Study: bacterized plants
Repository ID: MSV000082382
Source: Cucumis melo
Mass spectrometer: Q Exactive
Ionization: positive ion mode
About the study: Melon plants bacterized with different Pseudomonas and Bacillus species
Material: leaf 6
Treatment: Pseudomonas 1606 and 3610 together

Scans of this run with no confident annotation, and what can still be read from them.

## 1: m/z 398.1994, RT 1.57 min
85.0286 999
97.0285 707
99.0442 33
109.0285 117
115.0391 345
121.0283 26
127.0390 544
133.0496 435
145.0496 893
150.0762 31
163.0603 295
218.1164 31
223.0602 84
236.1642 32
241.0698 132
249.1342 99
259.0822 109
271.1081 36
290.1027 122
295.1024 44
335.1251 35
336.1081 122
Low-mass fragments fit 163.0603 C6H11O5+, 145.0496 C6H9O4+, 133.0496 C5H9O4+, 127.0390 C6H7O3+, 115.0391 C5H7O3+, 109.0285 C6H5O2+, 97.0285 C5H5O2+, 85.0286 C4H5O2+. Tentative formulas, best first: C20H32NO5S+ (76% of fragment height). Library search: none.

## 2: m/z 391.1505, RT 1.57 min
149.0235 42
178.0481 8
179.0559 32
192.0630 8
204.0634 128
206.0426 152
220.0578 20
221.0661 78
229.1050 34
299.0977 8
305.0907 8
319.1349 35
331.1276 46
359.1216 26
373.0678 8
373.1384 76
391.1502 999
Tentative formulas, best first: C15H29NaO8P+ (74% of fragment height). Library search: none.

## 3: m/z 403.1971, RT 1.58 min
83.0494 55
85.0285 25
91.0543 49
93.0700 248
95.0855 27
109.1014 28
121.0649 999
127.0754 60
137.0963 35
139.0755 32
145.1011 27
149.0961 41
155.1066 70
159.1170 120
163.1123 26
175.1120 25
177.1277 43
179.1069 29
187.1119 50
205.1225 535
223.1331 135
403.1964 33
Losses from the precursor: C6H12O6 to 223.1331. Ion C19H31O9+, likely [M+H]+ of C19H30O9; structure open.

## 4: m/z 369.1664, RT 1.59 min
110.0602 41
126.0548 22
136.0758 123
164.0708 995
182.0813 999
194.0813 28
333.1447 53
Tentative composition C17H25N2O7+. This ion alone may not settle the call.

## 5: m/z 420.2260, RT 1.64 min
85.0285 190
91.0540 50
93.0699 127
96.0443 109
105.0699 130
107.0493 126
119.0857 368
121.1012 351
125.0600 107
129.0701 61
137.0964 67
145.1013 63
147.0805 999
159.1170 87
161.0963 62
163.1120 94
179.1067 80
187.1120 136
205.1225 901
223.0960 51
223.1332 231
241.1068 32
Low-mass fragments fit 125.0600 C7H9O2+, 121.1012 C9H13+, 119.0857 C9H11+, 107.0493 C7H7O+, 105.0699 C8H9+, 96.0443 C5H6NO+, 93.0699 C7H9+, 85.0285 C4H5O2+. Formula: undetermined. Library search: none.

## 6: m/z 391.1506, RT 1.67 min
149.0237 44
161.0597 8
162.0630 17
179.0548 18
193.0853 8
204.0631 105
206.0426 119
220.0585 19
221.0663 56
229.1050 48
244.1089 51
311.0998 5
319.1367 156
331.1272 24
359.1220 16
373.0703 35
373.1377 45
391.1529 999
Tentative formulas, best first: C15H29NaO8P+ (79% of fragment height). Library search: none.

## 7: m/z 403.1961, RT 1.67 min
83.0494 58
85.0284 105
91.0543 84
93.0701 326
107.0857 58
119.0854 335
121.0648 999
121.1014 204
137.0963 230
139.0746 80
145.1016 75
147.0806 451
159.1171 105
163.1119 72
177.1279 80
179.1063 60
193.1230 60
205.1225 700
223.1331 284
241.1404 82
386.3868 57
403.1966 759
Losses from the precursor: C6H12O6 to 223.1331. Ion C19H31O9+, likely [M+H]+ of C19H30O9; structure open.

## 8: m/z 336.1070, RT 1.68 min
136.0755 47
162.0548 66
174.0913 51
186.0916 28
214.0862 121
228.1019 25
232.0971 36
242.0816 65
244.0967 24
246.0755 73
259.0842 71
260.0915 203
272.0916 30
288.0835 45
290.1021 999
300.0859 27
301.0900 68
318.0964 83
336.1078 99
Losses from the precursor: CH2O2 to 290.1021. Ion C16H18NO7+, likely [M+H]+ of C16H17NO7; structure open.
Candidates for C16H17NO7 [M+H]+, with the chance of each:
- Salfredin A7, CC(C(=O)O)C1Cc2c(cc3c(c2O)CN(C(C)C(=O)O)C3=O)O1 13%
- CCN1C(=O)c2c(cc3c(c2O)OCO3)C2=CC(O)C(O)C(O)C21 3%
- none of these 84%

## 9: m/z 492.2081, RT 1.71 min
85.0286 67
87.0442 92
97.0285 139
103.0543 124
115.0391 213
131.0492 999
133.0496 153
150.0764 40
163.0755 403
Tentatively COc1cc(C=CCO)ccc1OC1OC(COC2OCC(O)(CO)C2O)C(O)C(O)C1O or a related isomer (C21H30O12, [M+NH4]+).
Candidates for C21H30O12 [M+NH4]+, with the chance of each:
- COc1cc(C=CCO)ccc1OC1OC(CO)C(O)C(OC2OCC(O)(CO)C2O)C1O 6%
- COc1cc(C=CCOC2OC(COC3OCC(O)(CO)C3O)C(O)C(O)C2O)ccc1O 4%
- COc1cc(C=CCO)ccc1OC1OC(COC2OCC(O)(CO)C2O)C(O)C(O)C1O 4%
- none of these 86%

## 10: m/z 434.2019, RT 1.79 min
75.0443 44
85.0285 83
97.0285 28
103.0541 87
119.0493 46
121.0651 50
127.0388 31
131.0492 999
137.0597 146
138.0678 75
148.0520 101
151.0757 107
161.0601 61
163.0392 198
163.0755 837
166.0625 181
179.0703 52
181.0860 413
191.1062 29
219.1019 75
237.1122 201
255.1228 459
Tentatively COc1cc(C=CCO)ccc1OC(CO)COC1OC(CO)C(O)C(O)C1O or a related isomer (C19H28O10, [M+NH4]+).
Candidates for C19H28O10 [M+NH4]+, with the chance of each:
- COc1cc(C=CCO)ccc1OC(CO)COC1OC(CO)C(O)C(O)C1O 28%
- COc1cc(C=CCOC(CO)COC2OC(CO)C(O)C(O)C2O)ccc1O 13%
- none of these 59%

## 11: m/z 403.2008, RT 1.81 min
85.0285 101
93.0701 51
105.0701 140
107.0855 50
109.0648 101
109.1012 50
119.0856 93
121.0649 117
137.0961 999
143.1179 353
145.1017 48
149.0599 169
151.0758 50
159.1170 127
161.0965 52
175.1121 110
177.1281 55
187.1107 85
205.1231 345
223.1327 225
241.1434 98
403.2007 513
Low-mass fragments fit 159.1170 C12H15+, 143.1179 C7H15N2O+, 137.0961 C9H13O+, 121.0649 C8H9O+, 119.0856 C9H11+, 109.0648 C7H9O+, 105.0701 C8H9+, 85.0285 C4H5O2+. Tentative formulas, best first: C17H31N4O5S+ (100% of fragment height). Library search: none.

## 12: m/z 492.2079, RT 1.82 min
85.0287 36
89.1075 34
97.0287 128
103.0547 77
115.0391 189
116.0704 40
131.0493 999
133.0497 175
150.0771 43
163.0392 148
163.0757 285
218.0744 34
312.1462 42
Tentatively COc1cc(C=CCO)ccc1OC1OC(COC2OCC(O)(CO)C2O)C(O)C(O)C1O or a related isomer (C21H30O12, [M+NH4]+).
Candidates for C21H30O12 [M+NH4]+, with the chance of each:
- COc1cc(C=CCO)ccc1OC1OC(CO)C(O)C(OC2OCC(O)(CO)C2O)C1O 6%
- COc1cc(C=CCOC2OC(COC3OCC(O)(CO)C3O)C(O)C(O)C2O)ccc1O 4%
- COc1cc(C=CCO)ccc1OC1OC(COC2OCC(O)(CO)C2O)C(O)C(O)C1O 4%
- none of these 86%

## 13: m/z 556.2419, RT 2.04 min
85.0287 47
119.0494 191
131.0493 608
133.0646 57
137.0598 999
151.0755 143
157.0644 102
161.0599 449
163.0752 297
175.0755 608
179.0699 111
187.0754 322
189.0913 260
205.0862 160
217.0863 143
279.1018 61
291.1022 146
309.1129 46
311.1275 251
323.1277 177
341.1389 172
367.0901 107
Tentatively COc1cc(C(OC2OC(CO)C(O)C(O)C2O)C(CO)Oc2ccc(C=CCO)cc2OC)ccc1O or a related isomer (C26H34O12, [M+NH4]+).
Candidates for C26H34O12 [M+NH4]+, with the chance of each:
- Citrusin A, COc1cc(C=CCO)ccc1OC(CO)C(O)c1ccc(OC2OC(CO)C(O)C(O)C2O)c(OC)c1 30%
- COc1ccc(C(OC2OC(CO)C(O)C(O)C2O)C(CO)Oc2ccc(C=CCO)cc2OC)cc1O 13%
- COc1cc(C(OC2OC(CO)C(O)C(O)C2O)C(CO)Oc2ccc(C=CCO)cc2OC)ccc1O 11%
- COc1cc(C(O)C(CO)Oc2ccc(C=CCOC3OC(CO)C(O)C(O)C3O)cc2OC)ccc1O 7%
- COc1cc(C(O)C(COC2OC(CO)C(O)C(O)C2O)Oc2ccc(C=CCO)cc2OC)ccc1O 7%
- none of these 32%

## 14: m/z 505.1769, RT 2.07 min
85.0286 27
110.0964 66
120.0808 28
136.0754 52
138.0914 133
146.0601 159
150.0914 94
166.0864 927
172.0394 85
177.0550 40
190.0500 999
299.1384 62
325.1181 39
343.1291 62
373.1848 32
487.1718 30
Low-mass fragments fit 150.0914 C9H12NO+, 138.0914 C8H12NO+, 136.0754 C8H10NO+, 110.0964 C7H12N+. Tentative formulas, best first: C31H25N2O5+ (92% of fragment height). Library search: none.

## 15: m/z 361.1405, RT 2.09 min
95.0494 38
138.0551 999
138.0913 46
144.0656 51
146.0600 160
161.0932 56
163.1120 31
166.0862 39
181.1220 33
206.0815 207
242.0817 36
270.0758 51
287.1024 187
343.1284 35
Likely metal adduct ion.
